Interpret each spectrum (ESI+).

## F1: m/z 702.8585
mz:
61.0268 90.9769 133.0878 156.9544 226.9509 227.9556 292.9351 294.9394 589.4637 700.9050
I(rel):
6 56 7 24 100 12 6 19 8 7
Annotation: Likely salt cluster ion: C7H14O21P2Na9+. This scan alone may not settle the call. It comes off at 20.9 min.

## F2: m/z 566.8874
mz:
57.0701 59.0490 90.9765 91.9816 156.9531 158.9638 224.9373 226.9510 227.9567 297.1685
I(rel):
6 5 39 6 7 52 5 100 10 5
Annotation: Likely inorganic or metal-containing ion. It comes off at 21.3 min.

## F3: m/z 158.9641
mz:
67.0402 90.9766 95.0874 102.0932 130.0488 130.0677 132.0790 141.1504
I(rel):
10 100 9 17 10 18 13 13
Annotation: Likely inorganic or metal-containing ion. It comes off at 20.5 min.

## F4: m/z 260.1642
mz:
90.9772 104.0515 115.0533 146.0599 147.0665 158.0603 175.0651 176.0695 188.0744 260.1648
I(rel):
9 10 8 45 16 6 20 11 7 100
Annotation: The ion is C16H22NO2+. This scan alone may not settle the call. It comes off at 20.7 min.

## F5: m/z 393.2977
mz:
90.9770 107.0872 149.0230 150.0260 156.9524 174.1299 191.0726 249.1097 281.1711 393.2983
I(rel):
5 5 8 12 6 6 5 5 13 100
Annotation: Ion formula probably C22H42NaO4+. This scan alone may not settle the call. It comes off at 21.3 min.

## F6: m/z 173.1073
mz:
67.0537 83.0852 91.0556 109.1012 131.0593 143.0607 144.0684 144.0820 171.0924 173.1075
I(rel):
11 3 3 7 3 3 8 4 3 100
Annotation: Ion formula probably C11H13N2+. It comes off at 20.6 min.

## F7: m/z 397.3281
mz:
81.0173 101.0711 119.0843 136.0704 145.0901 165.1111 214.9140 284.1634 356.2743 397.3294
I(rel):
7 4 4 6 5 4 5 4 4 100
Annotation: Ion formula probably C22H46NaO4+. This ion alone may not settle the call. It comes off at 20.8 min.

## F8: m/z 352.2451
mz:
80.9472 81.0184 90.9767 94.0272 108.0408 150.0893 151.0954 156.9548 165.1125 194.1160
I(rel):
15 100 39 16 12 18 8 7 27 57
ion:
- [CH5O4+] - [C3H5NNaO+] - [C7H13NNaO+] - - [C7H17O4+] [C9H17NNaO2+]
Annotation: Ion formula probably C18H35NNaO4+. This scan alone may not settle the call. It comes off at 21.5 min.
Possible structures for C18H35NO4 [M+Na]+ (probability): CCCCCCCCC1OOC(CCCCCCCC(N)=O)O1 (in silico) (0.11) | something else (0.89)

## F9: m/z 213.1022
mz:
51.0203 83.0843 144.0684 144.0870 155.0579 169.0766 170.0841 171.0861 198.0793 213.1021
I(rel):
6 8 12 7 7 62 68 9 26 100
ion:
- - [C9H8N2+•] - - [C11H9N2+] [C11H10N2+•] - [C12H10N2O+•] [C13H13N2O+ precursor]
Annotation: [M+H]+ of C13H12N2O; best candidate, uncertain: Harmine, COc1ccc2c(c1)[nH]c1c(C)nccc12. This scan alone may not settle the call. It comes off at 20.9 min.
Possible structures for C13H12N2O [M+H]+ (probability): Harmine, COc1ccc2c(c1)[nH]c1c(C)nccc12 (0.63) | 4-Methoxy-1-methyl-9h-pyrido[3,4-b]indole, COc1cnc(C)c2[nH]c3ccccc3c12 (0.11) | 6-Methoxyharman, COc1ccc2[nH]c3c(C)nccc3c2c1 (0.07) | something else (0.19)

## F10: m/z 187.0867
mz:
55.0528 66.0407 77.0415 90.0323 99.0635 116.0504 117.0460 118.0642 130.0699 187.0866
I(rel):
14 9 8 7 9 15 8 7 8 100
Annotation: The ion is C11H11N2O+. This scan alone may not settle the call. It comes off at 20.5 min.

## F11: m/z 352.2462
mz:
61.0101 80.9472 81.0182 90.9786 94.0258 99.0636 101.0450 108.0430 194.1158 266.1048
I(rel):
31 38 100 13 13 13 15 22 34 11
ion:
- - [CH5O4+] - [C3H5NNaO+] - - - [C9H17NNaO2+] -
Annotation: Ion formula probably C18H35NNaO4+. It comes off at 20.4 min.
Possible structures for C18H35NO4 [M+Na]+ (probability): CCCCCCCCC1OOC(CCCCCCCC(N)=O)O1 (in silico) (0.14) | something else (0.86)

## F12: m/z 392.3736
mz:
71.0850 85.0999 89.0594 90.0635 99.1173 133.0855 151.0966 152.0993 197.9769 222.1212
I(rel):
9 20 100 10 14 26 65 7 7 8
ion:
[C5H11+] - - - [C7H15+] - [C6H15O4+] - - -
Annotation: Tentatively 1-[2-[2-(2-hexoxyethoxy)ethoxy]ethoxy]decane, CCCCCCCCCCOCCOCCOCCOCCCCCC or a related isomer (C22H46O4, [M+NH4]+). Class: Organooxygen compounds. It comes off at 20.9 min.

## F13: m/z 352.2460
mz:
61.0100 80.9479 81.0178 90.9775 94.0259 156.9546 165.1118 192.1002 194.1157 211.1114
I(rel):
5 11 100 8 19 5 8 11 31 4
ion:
- - [CH5O4+] - [C3H5NNaO+] - [C7H17O4+] [C9H15NNaO2+] [C9H17NNaO2+] -
Annotation: Likely formula C18H35NO4 ([M+Na]+, ion C18H35NNaO4+). It comes off at 20.9 min.
Possible structures for C18H35NO4 [M+Na]+ (probability): CCCCCCCCC1OOC(CCCCCCCC(N)=O)O1 (in silico) (0.19) | something else (0.81)

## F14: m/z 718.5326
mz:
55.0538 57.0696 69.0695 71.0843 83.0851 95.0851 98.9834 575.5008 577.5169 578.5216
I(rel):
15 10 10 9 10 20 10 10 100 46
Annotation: Fragments with one fitting formula: 95.0851 C7H11+, 83.0851 C6H11+, 69.0695 C5H9+, 57.0696 C4H9+, 55.0538 C4H7+. It comes off at 20.8 min.

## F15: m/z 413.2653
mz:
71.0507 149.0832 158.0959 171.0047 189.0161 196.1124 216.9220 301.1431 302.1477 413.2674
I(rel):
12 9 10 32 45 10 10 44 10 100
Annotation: Tentatively Diisooctyl phthalate, CC(C)CCCCCOC(=O)c1ccccc1C(=O)OCCCCCC(C)C or a related isomer (C24H38O4, [M+Na]+). It comes off at 21.3 min.

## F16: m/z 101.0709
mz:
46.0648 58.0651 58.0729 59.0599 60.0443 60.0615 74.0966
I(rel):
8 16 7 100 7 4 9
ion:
[C2H8N+] [C3H8N+] - [C2H7N2+] [C2H6NO+] - -
Annotation: Likely formula C4H8N2O ([M+H]+, ion C4H9N2O+). Class: Carboxylic acids and derivatives. It comes off at 20.8 min.
Possible structures for C4H8N2O [M+H]+ (probability): N-(1-aminoethylidene)acetamide, CC(=O)N=C(C)N (0.20) | N-(methyliminomethyl)acetamide, CN=CNC(C)=O (0.05) | something else (0.75)

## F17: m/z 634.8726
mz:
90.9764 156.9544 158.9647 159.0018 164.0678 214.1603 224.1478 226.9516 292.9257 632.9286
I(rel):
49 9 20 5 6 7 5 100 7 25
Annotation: Likely inorganic or metal-containing ion. It comes off at 21.3 min.

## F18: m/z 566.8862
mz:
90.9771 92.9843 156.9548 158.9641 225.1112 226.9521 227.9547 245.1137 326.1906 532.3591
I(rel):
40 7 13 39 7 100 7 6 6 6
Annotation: Likely inorganic or metal-containing ion. This scan alone may not settle the call. It comes off at 21.0 min.

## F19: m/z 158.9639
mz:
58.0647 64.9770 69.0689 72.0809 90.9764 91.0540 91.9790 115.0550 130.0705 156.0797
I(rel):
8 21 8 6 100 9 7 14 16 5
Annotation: Likely inorganic or metal-containing ion. It comes off at 20.9 min.

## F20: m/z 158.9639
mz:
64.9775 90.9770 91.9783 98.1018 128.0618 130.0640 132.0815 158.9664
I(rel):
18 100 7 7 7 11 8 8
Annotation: Likely inorganic or metal-containing ion. This scan alone may not settle the call. It comes off at 21.4 min.

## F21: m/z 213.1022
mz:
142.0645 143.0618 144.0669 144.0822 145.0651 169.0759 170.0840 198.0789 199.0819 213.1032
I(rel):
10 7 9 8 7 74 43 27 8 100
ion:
[C10H8N+] - - - [C10H9O+] [C11H9N2+] [C11H10N2+•] [C12H10N2O+•] - [C13H13N2O+ precursor]
Annotation: Likely Harmine, COc1ccc2c(c1)[nH]c1c(C)nccc12 (C13H12N2O, [M+H]+). Class: Harmala alkaloids. It comes off at 21.3 min.
Possible structures for C13H12N2O [M+H]+ (probability): Harmine, COc1ccc2c(c1)[nH]c1c(C)nccc12 (0.85) | something else (0.15)

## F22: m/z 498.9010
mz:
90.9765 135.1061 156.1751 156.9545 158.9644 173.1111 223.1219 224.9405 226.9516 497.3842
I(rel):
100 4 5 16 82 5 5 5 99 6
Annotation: Likely salt cluster ion: C7H3O10F6Na6+. It comes off at 21.6 min.

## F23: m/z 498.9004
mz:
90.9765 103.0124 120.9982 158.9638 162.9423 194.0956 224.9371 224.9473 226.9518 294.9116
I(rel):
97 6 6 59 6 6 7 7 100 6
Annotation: Likely salt cluster ion: C7H3O10F6Na6+. It comes off at 21.2 min.

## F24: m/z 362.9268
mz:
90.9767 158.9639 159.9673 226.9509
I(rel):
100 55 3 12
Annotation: Likely salt cluster ion: C5H5O10Na6+. It comes off at 21.6 min.

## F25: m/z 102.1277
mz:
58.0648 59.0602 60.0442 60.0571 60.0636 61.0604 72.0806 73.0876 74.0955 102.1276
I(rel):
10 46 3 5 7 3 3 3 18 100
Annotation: The ion is C6H16N+. It comes off at 21.2 min.

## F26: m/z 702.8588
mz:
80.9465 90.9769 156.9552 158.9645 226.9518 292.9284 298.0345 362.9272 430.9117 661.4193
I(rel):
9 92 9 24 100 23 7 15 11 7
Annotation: Likely salt cluster ion: C7H14O21P2Na9+. This scan alone may not settle the call. It comes off at 21.4 min.

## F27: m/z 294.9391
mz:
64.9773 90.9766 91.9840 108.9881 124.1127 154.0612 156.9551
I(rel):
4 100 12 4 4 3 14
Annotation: Likely salt cluster ion: C4O4F6Na3+. It comes off at 20.6 min.

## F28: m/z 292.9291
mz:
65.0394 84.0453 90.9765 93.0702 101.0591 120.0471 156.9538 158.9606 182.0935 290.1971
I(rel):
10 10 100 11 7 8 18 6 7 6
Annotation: Likely inorganic or metal-containing ion. It comes off at 20.9 min.

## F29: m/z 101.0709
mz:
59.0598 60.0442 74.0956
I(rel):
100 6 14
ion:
[C2H7N2+] [C2H6NO+] -
Annotation: Likely formula C4H8N2O ([M+H]+, ion C4H9N2O+). Class: Carboxylic acids and derivatives. It comes off at 21.2 min.
Possible structures for C4H8N2O [M+H]+ (probability): N-(1-aminoethylidene)acetamide, CC(=O)N=C(C)N (0.20) | N-(methyliminomethyl)acetamide, CN=CNC(C)=O (0.05) | something else (0.75)

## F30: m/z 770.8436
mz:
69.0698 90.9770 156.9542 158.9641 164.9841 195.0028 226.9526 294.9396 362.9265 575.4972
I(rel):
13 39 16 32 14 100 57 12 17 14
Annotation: Fragments with one fitting formula: 69.0698 C5H9+. It comes off at 20.9 min.

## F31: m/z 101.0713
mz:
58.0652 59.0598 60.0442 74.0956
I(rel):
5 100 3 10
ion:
[C3H8N+] [C2H7N2+] - -
Annotation: Likely formula C4H8N2O ([M+H]+, ion C4H9N2O+). Class: Carboxylic acids and derivatives. It comes off at 21.6 min.
Possible structures for C4H8N2O [M+H]+ (probability): N-(1-aminoethylidene)acetamide, CC(=O)N=C(C)N (0.20) | N-(methyliminomethyl)acetamide, CN=CNC(C)=O (0.05) | something else (0.75)

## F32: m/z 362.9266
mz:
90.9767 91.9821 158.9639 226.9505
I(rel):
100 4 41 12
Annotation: Likely salt cluster ion: C5H5O10Na6+. It comes off at 21.2 min.

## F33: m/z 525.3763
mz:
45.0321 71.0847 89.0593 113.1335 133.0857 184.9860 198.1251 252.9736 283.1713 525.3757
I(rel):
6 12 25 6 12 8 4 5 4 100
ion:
- [C5H11+] - [C8H17+] - - - - - [C30H53O7+ precursor]
Annotation: Ion formula probably C30H53O7+. This scan alone may not settle the call. It comes off at 20.4 min.

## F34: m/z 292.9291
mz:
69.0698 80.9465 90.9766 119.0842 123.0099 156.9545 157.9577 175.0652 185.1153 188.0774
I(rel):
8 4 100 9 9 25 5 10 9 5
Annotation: Likely inorganic or metal-containing ion. This scan alone may not settle the call. It comes off at 20.5 min.

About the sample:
Organism or sample type: Pseudomonas aeruginosa
Instrument: timsTOF Pro
Preparation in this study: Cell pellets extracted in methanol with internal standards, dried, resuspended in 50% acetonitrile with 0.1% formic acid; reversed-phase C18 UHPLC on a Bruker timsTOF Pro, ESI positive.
Medium: LB medium
Time: grown to OD600 about 2
Material: bacterial cell pellet
Strain: isolate ESP083
Method: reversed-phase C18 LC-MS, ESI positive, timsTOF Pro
Extract: methanol
Dataset: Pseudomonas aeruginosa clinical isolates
Tags: Pseudomonas aeruginosa
Accession: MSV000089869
